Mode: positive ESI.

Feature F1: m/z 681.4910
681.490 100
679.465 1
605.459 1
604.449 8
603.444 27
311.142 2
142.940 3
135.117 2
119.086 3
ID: Mass differences fit C6H6 to 603.444. By mass alone: 135.117 C10H15+, 119.086 C9H11+. Ranked ion formulas (unconfirmed): C46H65O4+ 0.10. It comes off at 547 s.

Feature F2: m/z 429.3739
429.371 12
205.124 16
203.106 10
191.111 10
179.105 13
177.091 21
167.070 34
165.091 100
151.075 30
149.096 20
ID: Tentative composition C29H49O2+. Confidence 0.58. It comes off at 528 s.
Annotated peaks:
  429.371 precursor
  205.124 C13H17O2+
  203.106 C13H15O2+
  177.091 C11H13O2+
  165.091 C10H13O2+
  151.075 C9H11O2+
  149.096 C10H13O+
Ranked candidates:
  Cc1c(C)c2c(c(C)c1O)C=CC(C)(CCCC(C)CCCC(C)CCCC(C)C)O2 as [M+H]+ 0.30
  Tocopherylquinone, CC1=C(C)C(=O)C(CCC(C)(O)CCCC(C)CCCC(C)CCCC(C)C)=C(C)C1=O as [M+H-H2O]+ 0.07
  something else 0.63

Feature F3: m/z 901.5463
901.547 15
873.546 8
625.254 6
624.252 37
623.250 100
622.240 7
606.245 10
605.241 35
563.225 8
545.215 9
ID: [M+H]+ of C55H72N4O7; a weak lead is C=CC1=C(C)C2=NC1=CC1=NC(=C(CC)C1=CO)C=c1[nH]c3c(c1C)C(=O)C(O)(C(=O)OC)C=3C1=NC(=C2)C(C)C1CCC(=O)OCC=C(C)CCCC(C)CCCC(C)CCCC(C)C or something close to it. Confidence 0.59. It comes off at 474 s.
Annotated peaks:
  901.547 precursor
  623.250 C35H35N4O7+
  605.241 C35H33N4O6+
Ranked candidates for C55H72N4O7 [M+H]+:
  C=CC1=C(C)C2=NC1=CC1=NC(=C(CC)C1=CO)C=c1[nH]c3c(c1C)C(=O)C(O)(C(=O)OC)C=3C1=NC(=C2)C(C)C1CCC(=O)OCC=C(C)CCCC(C)CCCC(C)CCCC(C)C 0.59
  something else 0.41

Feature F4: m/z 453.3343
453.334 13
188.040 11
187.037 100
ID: Tentative composition C28H46NaO3+. Another ion of the same compound would help confirm this. Confidence 0.89. It comes off at 529 s.
Annotated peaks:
  453.334 precursor
  187.037 C9H8NaO3+

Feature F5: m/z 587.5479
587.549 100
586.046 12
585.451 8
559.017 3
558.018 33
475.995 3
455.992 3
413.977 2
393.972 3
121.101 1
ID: Composition C36H72N2NaO2+; not identified further. Another ion of the same compound would help confirm this. It comes off at 585 s.

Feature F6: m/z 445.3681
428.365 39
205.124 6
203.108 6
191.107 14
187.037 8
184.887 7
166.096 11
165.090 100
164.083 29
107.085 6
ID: Composition C29H49O3+; not identified further. This scan alone may not settle the call. It comes off at 530 s.

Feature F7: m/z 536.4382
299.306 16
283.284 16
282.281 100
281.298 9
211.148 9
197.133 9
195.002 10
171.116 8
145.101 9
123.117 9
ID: By mass alone: 145.101 C11H13+, 123.117 C9H15+. It comes off at 550 s.

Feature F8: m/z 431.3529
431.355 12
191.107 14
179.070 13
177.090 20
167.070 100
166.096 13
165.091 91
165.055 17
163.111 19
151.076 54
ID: Tentative composition C28H47O3+. This scan alone may not settle the call. Confidence 0.69. It comes off at 531 s.
Annotated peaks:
  431.355 precursor
  191.107 C12H15O2+
  179.070 C10H11O3+
  177.090 C11H13O2+
  167.070 C9H11O3+
  165.091 C10H13O2+
  165.055 C9H9O3+
  163.111 C11H15O+
  151.076 C9H11O2+
Ranked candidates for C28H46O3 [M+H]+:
  CC1=C(C)C2=C(CCC(C)(CCCC(C)CCCC(C)CCCC(C)C)O2)C(=O)C1=O 0.07
  CC(=CCC1=C(O)C(C)=C(C)C(=O)C1=O)CCCC(C)CCCC(C)CCCC(C)C 0.04
  Cc1c(O)cc2c(c1C)OC(C)(CCCC(C)CCCC(C)CCCC(C)C)CC2=O 0.03
  something else 0.86

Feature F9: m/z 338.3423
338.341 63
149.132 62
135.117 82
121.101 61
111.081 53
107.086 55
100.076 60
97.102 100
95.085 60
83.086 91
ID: Ion C22H44NO+, likely [M+H]+ of C22H43NO; structure open. Class: Fatty Acyls. Confidence 0.97. It comes off at 473 s.
Annotated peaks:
  338.341 precursor
  149.132 C11H17+
  135.117 C10H15+
  121.101 C9H13+
  111.081 C7H11O+
  107.086 C8H11+
  100.076 C5H10NO+
  97.102 C7H13+
  95.085 C7H11+
  83.086 C6H11+

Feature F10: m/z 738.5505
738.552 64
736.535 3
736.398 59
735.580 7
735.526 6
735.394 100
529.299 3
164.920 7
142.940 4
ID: Composition C40H77NNaO9+; not identified further. Another ion of the same compound would help confirm this. Some main peaks are unassigned, so the spectrum may be mixed. It comes off at 512 s.

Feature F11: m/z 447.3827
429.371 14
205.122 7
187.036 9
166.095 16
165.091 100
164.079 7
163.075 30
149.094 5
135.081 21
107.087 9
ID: Ion C29H51O3+, likely [M+H]+ of C29H50O3; structure open. Class: Prenol lipids. Confidence 0.84. It comes off at 552 s.
Annotated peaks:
  429.371 C29H49O2+ (loss of H2O)
  205.122 C13H17O2+
  165.091 C10H13O2+
  163.075 C10H11O2+
  135.081 C9H11O+
  107.087 C8H11+
Ranked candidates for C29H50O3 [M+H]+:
  Tocopherylquinone, CC1=C(C)C(=O)C(CCC(C)(O)CCCC(C)CCCC(C)CCCC(C)C)=C(C)C1=O 0.50
  CC1=C(C)C(=O)C2(CCC(C)CCCC(C)CCCC(C)CCCC(C)C)OC2(C)C1=O 0.06
  CC1=C(C)C2=C(CCC(C)(CCCC(C)CCCC(C)CCCC(C)C)O2)C(C)(O)C1=O 0.06
  Cc1c(O)c(C)c2c(c1CO)OC(C)(CCCC(C)CCCC(C)CCCC(C)C)CC2 0.05
  CC1=C(C)C(C)(O)C(=O)C2=C1OC(C)(CCCC(C)CCCC(C)CCCC(C)C)CC2 0.04
  something else 0.29

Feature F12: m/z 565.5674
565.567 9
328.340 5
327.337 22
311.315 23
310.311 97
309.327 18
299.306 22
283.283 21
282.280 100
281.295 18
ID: Likely N-[2-(hexadecanoylamino)ethyl]octadecanamide, CCCCCCCCCCCCCCCCCC(=O)NCCNC(=O)CCCCCCCCCCCCCCC or a close isomer (C36H72N2O2, [M+H]+). Confidence 0.73. It comes off at 585 s.
Annotated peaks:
  565.567 precursor
  327.337 C20H43N2O+
  310.311 C20H40NO+
  309.327 C20H41N2+
  299.306 C18H39N2O+
  282.280 C18H36NO+
  281.295 C18H37N2+
Ranked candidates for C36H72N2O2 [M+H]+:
  N-[2-(hexadecanoylamino)ethyl]octadecanamide, CCCCCCCCCCCCCCCCCC(=O)NCCNC(=O)CCCCCCCCCCCCCCC 0.73
  something else 0.27

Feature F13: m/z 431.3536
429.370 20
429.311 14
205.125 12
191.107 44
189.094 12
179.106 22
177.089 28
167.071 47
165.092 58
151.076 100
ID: Tentative composition C28H47O3+. This scan alone may not settle the call. Confidence 0.69. It comes off at 523 s.
Annotated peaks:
  191.107 C12H15O2+
  167.071 C9H11O3+
  165.092 C10H13O2+
  151.076 C9H11O2+
Ranked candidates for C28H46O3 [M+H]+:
  CC1=C(C)C2=C(CCC(C)(CCCC(C)CCCC(C)CCCC(C)C)O2)C(=O)C1=O 0.07
  CC(=CCC1=C(O)C(C)=C(C)C(=O)C1=O)CCCC(C)CCCC(C)CCCC(C)C 0.04
  Cc1c(O)cc2c(c1C)OC(C)(CCCC(C)CCCC(C)CCCC(C)C)CC2=O 0.03
  something else 0.86

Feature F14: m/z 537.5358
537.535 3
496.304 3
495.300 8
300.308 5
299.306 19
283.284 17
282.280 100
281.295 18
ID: [M+H]+ of C34H68N2O2; a weak lead is N-[2-(hexadecanoylamino)ethyl]hexadecanamide, CCCCCCCCCCCCCCCC(=O)NCCNC(=O)CCCCCCCCCCCCCCC or something close to it. Confidence 0.68. It comes off at 474 s.
Annotated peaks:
  537.535 precursor
  299.306 C18H39N2O+
  282.280 C18H36NO+
  281.295 C18H37N2+
Ranked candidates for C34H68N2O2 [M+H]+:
  N-[2-(hexadecanoylamino)ethyl]hexadecanamide, CCCCCCCCCCCCCCCC(=O)NCCNC(=O)CCCCCCCCCCCCCCC 0.68
  something else 0.32

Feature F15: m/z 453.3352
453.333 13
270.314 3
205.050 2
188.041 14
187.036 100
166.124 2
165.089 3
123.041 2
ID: Tentative composition C28H46NaO3+. Confidence 0.58. It comes off at 526 s.
Annotated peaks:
  453.333 precursor
  187.036 C9H8NaO3+
Ranked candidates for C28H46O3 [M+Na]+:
  Cc1c(O)cc2c(c1C=O)OC(C)(CCCC(C)CCCC(C)CCCC(C)C)CC2 0.11
  Cc1cc(O)c(C=O)c2c1OC(C)(CCCC(C)CCCC(C)CCCC(C)C)CC2 0.10
  CC(=O)c1c(O)ccc2c1OC(C)(CCCC(C)CCCC(C)CCCC(C)C)CC2 0.06
  CC(=O)c1cc2c(cc1O)OC(C)(CCCC(C)CCCC(C)CCCC(C)C)CC2 0.04
  something else 0.69

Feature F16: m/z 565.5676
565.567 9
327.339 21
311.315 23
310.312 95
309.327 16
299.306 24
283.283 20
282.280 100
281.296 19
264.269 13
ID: Likely N-[2-(hexadecanoylamino)ethyl]octadecanamide, CCCCCCCCCCCCCCCCCC(=O)NCCNC(=O)CCCCCCCCCCCCCCC or a close isomer (C36H72N2O2, [M+H]+). Confidence 0.73. It comes off at 581 s.
Annotated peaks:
  565.567 precursor
  327.339 C20H43N2O+
  310.312 C20H40NO+
  309.327 C20H41N2+
  299.306 C18H39N2O+
  282.280 C18H36NO+
  281.296 C18H37N2+
  264.269 C18H34N+
Ranked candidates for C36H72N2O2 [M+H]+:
  N-[2-(hexadecanoylamino)ethyl]octadecanamide, CCCCCCCCCCCCCCCCCC(=O)NCCNC(=O)CCCCCCCCCCCCCCC 0.73
  something else 0.27

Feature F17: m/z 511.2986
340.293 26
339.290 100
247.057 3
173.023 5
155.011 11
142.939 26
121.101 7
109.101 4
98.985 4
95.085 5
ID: By mass alone: 121.101 C9H13+, 95.085 C7H11+. It comes off at 513 s.

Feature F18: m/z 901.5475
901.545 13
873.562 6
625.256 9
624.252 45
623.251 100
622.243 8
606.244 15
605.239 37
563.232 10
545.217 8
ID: [M+H]+ of C55H72N4O7; a weak lead is C=CC1=C(C)C2=NC1=CC1=NC(=C(CC)C1=CO)C=c1[nH]c3c(c1C)C(=O)C(O)(C(=O)OC)C=3C1=NC(=C2)C(C)C1CCC(=O)OCC=C(C)CCCC(C)CCCC(C)CCCC(C)C or something close to it. Confidence 0.59. It comes off at 483 s.
Annotated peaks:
  901.545 precursor
  623.251 C35H35N4O7+
  605.239 C35H33N4O6+
  563.232 C33H31N4O5+
Ranked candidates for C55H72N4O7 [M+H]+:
  C=CC1=C(C)C2=NC1=CC1=NC(=C(CC)C1=CO)C=c1[nH]c3c(c1C)C(=O)C(O)(C(=O)OC)C=3C1=NC(=C2)C(C)C1CCC(=O)OCC=C(C)CCCC(C)CCCC(C)CCCC(C)C 0.59
  something else 0.41

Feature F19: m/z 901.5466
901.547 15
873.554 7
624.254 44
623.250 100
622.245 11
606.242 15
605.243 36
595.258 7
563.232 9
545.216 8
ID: [M+H]+ of C55H72N4O7; a weak lead is C=CC1=C(C)C2=NC1=CC1=NC(=C(CC)C1=CO)C=c1[nH]c3c(c1C)C(=O)C(O)(C(=O)OC)C=3C1=NC(=C2)C(C)C1CCC(=O)OCC=C(C)CCCC(C)CCCC(C)CCCC(C)C or something close to it. Confidence 0.59. It comes off at 472 s.
Annotated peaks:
  901.547 precursor
  873.554 C54H73N4O6+ (loss of CO)
  623.250 C35H35N4O7+
  622.245 C35H34N4O7+•
  605.243 C35H33N4O6+
  595.258 C34H35N4O6+
  563.232 C33H31N4O5+
Ranked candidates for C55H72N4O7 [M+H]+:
  C=CC1=C(C)C2=NC1=CC1=NC(=C(CC)C1=CO)C=c1[nH]c3c(c1C)C(=O)C(O)(C(=O)OC)C=3C1=NC(=C2)C(C)C1CCC(=O)OCC=C(C)CCCC(C)CCCC(C)CCCC(C)C 0.59
  something else 0.41

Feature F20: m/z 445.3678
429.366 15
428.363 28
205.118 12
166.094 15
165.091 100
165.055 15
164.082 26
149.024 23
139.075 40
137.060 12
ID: Ion C29H49O3+, likely [M+H]+ of C29H48O3; structure open. Confidence 0.70. It comes off at 534 s.
Annotated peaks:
  428.363 C29H48O2+•
  165.091 C10H13O2+
  165.055 C9H9O3+
  149.024 C8H5O3+
  139.075 C8H11O2+
  137.060 C8H9O2+

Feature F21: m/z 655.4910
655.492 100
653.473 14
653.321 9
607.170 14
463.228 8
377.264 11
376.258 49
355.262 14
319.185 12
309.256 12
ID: Tentative composition C39H68NaO6+. Another ion of the same compound would help confirm this. Confidence 0.86. It comes off at 501 s.

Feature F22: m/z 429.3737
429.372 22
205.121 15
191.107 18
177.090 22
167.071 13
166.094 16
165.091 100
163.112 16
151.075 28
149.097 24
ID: Tentative composition C29H49O2+. Confidence 0.58. It comes off at 526 s.
Annotated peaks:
  429.372 precursor
  205.121 C13H17O2+
  191.107 C12H15O2+
  165.091 C10H13O2+
  163.112 C11H15O+
  151.075 C9H11O2+
  149.097 C10H13O+
Ranked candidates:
  Cc1c(C)c2c(c(C)c1O)C=CC(C)(CCCC(C)CCCC(C)CCCC(C)C)O2 as [M+H]+ 0.30
  Tocopherylquinone, CC1=C(C)C(=O)C(CCC(C)(O)CCCC(C)CCCC(C)CCCC(C)C)=C(C)C1=O as [M+H-H2O]+ 0.07
  something else 0.63

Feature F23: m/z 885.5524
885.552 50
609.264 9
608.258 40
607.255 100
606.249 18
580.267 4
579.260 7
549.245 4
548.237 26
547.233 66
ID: Ion C55H73N4O6+, likely [M+H]+ of C55H72N4O6; structure open. Confidence 0.90. It comes off at 522 s.
Annotated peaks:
  885.552 precursor
  607.255 C35H35N4O6+
  606.249 C35H34N4O6+•
  580.267 C36H38NO6+
  579.260 C34H35N4O5+
  547.233 C33H31N4O4+
Ranked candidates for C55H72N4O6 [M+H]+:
  C=CC1=C(C)C2=NC1=CC1=NC(=C(CC)C1=CO)C=c1[nH]c3c(c1C)C(=O)C(C(=O)OC)C=3C1=NC(=C2)C(C)C1CCC(=O)OCC=C(C)CCCC(C)CCCC(C)CCCC(C)C 0.30
  C=CC1=C(C)C2=NC1=CC1=NC(=CC3=NC4=C(C5=NC(=C2)C(C)C5CCC(=O)OCC=C(C)CCCC(C)CCCC(C)CCCC(C)C)C(O)(C(=O)OC)C(=O)C4=C3C)C(CC)=C1C 0.07
  C=CC1=C2C=C3N=C(C=c4[nH]c5c(c4C)C(=O)C(C(=O)OC)C=5C4=NC(=CC(=N2)C1=CO)C(C)C4CCC(=O)OCC=C(C)CCCC(C)CCCC(C)CCCC(C)C)C(CC)=C3C 0.04
  something else 0.59

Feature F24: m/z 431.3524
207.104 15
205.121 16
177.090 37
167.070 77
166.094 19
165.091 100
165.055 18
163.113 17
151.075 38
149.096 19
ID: Tentative composition C28H47O3+. This scan alone may not settle the call. Confidence 0.69. It comes off at 529 s.
Annotated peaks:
  167.070 C9H11O3+
  165.091 C10H13O2+
  165.055 C9H9O3+
  163.113 C11H15O+
  151.075 C9H11O2+
  149.096 C10H13O+
Ranked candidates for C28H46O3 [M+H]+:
  CC1=C(C)C2=C(CCC(C)(CCCC(C)CCCC(C)CCCC(C)C)O2)C(=O)C1=O 0.07
  CC(=CCC1=C(O)C(C)=C(C)C(=O)C1=O)CCCC(C)CCCC(C)CCCC(C)C 0.04
  Cc1c(O)cc2c(c1C)OC(C)(CCCC(C)CCCC(C)CCCC(C)C)CC2=O 0.03
  something else 0.86

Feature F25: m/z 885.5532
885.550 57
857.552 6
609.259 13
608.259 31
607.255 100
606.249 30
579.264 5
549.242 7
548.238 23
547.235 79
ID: Ion C55H73N4O6+, likely [M+H]+ of C55H72N4O6; structure open. Confidence 0.90. It comes off at 521 s.
Annotated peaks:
  885.550 precursor
  607.255 C35H35N4O6+
  606.249 C35H34N4O6+•
  579.264 C34H35N4O5+
  547.235 C33H31N4O4+
Ranked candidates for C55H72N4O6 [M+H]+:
  C=CC1=C(C)C2=NC1=CC1=NC(=C(CC)C1=CO)C=c1[nH]c3c(c1C)C(=O)C(C(=O)OC)C=3C1=NC(=C2)C(C)C1CCC(=O)OCC=C(C)CCCC(C)CCCC(C)CCCC(C)C 0.30
  C=CC1=C(C)C2=NC1=CC1=NC(=CC3=NC4=C(C5=NC(=C2)C(C)C5CCC(=O)OCC=C(C)CCCC(C)CCCC(C)CCCC(C)C)C(O)(C(=O)OC)C(=O)C4=C3C)C(CC)=C1C 0.07
  C=CC1=C2C=C3N=C(C=c4[nH]c5c(c4C)C(=O)C(C(=O)OC)C=5C4=NC(=CC(=N2)C1=CO)C(C)C4CCC(=O)OCC=C(C)CCCC(C)CCCC(C)CCCC(C)C)C(CC)=C3C 0.04
  something else 0.59

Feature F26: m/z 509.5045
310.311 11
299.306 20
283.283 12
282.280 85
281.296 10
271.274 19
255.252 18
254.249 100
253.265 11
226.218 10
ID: [M+H]+ of C32H64N2O2; a weak lead is N-[2-(tetradecanoylamino)ethyl]hexadecanamide, CCCCCCCCCCCCCCCC(=O)NCCNC(=O)CCCCCCCCCCCCC or something close to it. Confidence 0.50. It comes off at 565 s.
Annotated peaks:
  310.311 C20H40NO+
  299.306 C18H39N2O+
  282.280 C18H36NO+
  281.296 C18H37N2+
  271.274 C16H35N2O+
  254.249 C16H32NO+
  253.265 C16H33N2+
  226.218 C14H28NO+
Ranked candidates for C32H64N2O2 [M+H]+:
  N-[2-(tetradecanoylamino)ethyl]hexadecanamide, CCCCCCCCCCCCCCCC(=O)NCCNC(=O)CCCCCCCCCCCCC 0.50
  something else 0.50

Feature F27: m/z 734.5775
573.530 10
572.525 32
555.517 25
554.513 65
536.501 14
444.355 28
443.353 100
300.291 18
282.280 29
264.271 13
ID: Composition C40H80NO10+; not identified further. Confidence 1.00. It comes off at 487 s.
Annotated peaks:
  572.525 C34H70NO5+
  554.513 C34H68NO4+
  536.501 C34H66NO3+
  300.291 C18H38NO2+
  282.280 C18H36NO+
  264.271 C18H34N+

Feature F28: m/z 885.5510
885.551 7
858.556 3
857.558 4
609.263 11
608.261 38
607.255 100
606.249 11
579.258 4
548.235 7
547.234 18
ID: Ion C55H73N4O6+, likely [M+H]+ of C55H72N4O6; structure open. Confidence 0.90. It comes off at 567 s.
Annotated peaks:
  885.551 precursor
  857.558 C54H73N4O5+ (loss of CO)
  607.255 C35H35N4O6+
  606.249 C35H34N4O6+•
  547.234 C33H31N4O4+
Ranked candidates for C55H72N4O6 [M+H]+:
  C=CC1=C(C)C2=NC1=CC1=NC(=C(CC)C1=CO)C=c1[nH]c3c(c1C)C(=O)C(C(=O)OC)C=3C1=NC(=C2)C(C)C1CCC(=O)OCC=C(C)CCCC(C)CCCC(C)CCCC(C)C 0.30
  C=CC1=C(C)C2=NC1=CC1=NC(=CC3=NC4=C(C5=NC(=C2)C(C)C5CCC(=O)OCC=C(C)CCCC(C)CCCC(C)CCCC(C)C)C(O)(C(=O)OC)C(=O)C4=C3C)C(CC)=C1C 0.07
  C=CC1=C2C=C3N=C(C=c4[nH]c5c(c4C)C(=O)C(C(=O)OC)C=5C4=NC(=CC(=N2)C1=CO)C(C)C4CCC(=O)OCC=C(C)CCCC(C)CCCC(C)CCCC(C)C)C(CC)=C3C 0.04
  something else 0.59

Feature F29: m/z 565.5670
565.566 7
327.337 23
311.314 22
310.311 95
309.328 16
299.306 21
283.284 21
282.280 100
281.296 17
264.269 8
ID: Likely N-[2-(hexadecanoylamino)ethyl]octadecanamide, CCCCCCCCCCCCCCCCCC(=O)NCCNC(=O)CCCCCCCCCCCCCCC or a close isomer (C36H72N2O2, [M+H]+). Confidence 0.73. It comes off at 583 s.
Annotated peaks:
  565.566 precursor
  327.337 C20H43N2O+
  310.311 C20H40NO+
  309.328 C20H41N2+
  299.306 C18H39N2O+
  282.280 C18H36NO+
  281.296 C18H37N2+
  264.269 C18H34N+
Ranked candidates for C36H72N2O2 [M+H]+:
  N-[2-(hexadecanoylamino)ethyl]octadecanamide, CCCCCCCCCCCCCCCCCC(=O)NCCNC(=O)CCCCCCCCCCCCCCC 0.73
  something else 0.27

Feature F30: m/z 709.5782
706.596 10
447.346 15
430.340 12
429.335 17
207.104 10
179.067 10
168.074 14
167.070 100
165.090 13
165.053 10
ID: Tentative composition C46H77O5+. Confidence 0.77. It comes off at 580 s.
Annotated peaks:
  447.346 C28H47O4+
  429.335 C28H45O3+
  167.070 C9H11O3+

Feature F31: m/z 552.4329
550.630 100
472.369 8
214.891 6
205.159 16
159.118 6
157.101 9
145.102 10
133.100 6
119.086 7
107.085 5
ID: By mass alone: 159.118 C12H15+, 157.101 C12H13+, 145.102 C11H13+, 119.086 C9H11+. It comes off at 569 s.

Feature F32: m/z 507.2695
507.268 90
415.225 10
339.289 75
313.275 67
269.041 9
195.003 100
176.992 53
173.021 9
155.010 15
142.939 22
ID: A weak lead: LPG 16:0, C22H45O9P, [M+Na]+. Another ion of the same compound would help confirm this. Confidence 0.66. It comes off at 477 s.
Annotated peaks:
  507.268 precursor
  313.275 C19H37O3+
  195.003 C3H9NaO6P+
  176.992 C3H7NaO5P+

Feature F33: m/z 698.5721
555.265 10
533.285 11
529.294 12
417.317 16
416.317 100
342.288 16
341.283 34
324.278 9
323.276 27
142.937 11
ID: Tentative composition C44H76NO5+. Confidence 0.87. It comes off at 490 s.
Annotated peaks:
  416.317 C26H42NO3+
  341.283 C24H37O+
  323.276 C24H35+
Ranked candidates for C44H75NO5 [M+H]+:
  CCCCCCCCC=CCCCCCCCC(=O)OC1CCC2(C)C(CCC3C2CCC2(C)C(C(C)CCC(=O)NCC(=O)O)CCC32)C1 0.34
  CCC=CCC=CCC=CCC=CCCC(CCCCCCCC(=O)NCC(=O)O)OC(=O)CCCCCCCC=CCCCCCCCC 0.05
  something else 0.61

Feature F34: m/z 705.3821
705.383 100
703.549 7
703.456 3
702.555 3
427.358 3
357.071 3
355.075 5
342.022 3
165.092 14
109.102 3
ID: By mass alone: 109.102 C8H13+. It comes off at 547 s.

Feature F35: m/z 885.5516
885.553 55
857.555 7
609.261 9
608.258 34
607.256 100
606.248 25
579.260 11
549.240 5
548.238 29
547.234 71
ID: Ion C55H73N4O6+, likely [M+H]+ of C55H72N4O6; structure open. Class: Tetrapyrroles and derivatives. Confidence 0.90. It comes off at 526 s.
Annotated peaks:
  885.553 precursor
  857.555 C54H73N4O5+ (loss of CO)
  607.256 C35H35N4O6+
  606.248 C35H34N4O6+•
  579.260 C34H35N4O5+
  547.234 C33H31N4O4+
Ranked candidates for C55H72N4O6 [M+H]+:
  C=CC1=C(C)C2=NC1=CC1=NC(=C(CC)C1=CO)C=c1[nH]c3c(c1C)C(=O)C(C(=O)OC)C=3C1=NC(=C2)C(C)C1CCC(=O)OCC=C(C)CCCC(C)CCCC(C)CCCC(C)C 0.30
  C=CC1=C(C)C2=NC1=CC1=NC(=CC3=NC4=C(C5=NC(=C2)C(C)C5CCC(=O)OCC=C(C)CCCC(C)CCCC(C)CCCC(C)C)C(O)(C(=O)OC)C(=O)C4=C3C)C(CC)=C1C 0.07
  C=CC1=C2C=C3N=C(C=c4[nH]c5c(c4C)C(=O)C(C(=O)OC)C=5C4=NC(=CC(=N2)C1=CO)C(C)C4CCC(=O)OCC=C(C)CCCC(C)CCCC(C)CCCC(C)C)C(CC)=C3C 0.04
  something else 0.59

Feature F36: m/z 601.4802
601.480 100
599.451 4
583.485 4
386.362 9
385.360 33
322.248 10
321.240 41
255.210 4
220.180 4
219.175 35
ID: Tentative composition C36H66NaO5+. Another ion of the same compound would help confirm this. Confidence 0.69. It comes off at 513 s.
Annotated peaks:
  601.480 precursor
  321.240 C18H34NaO3+
  219.175 C15H23O+
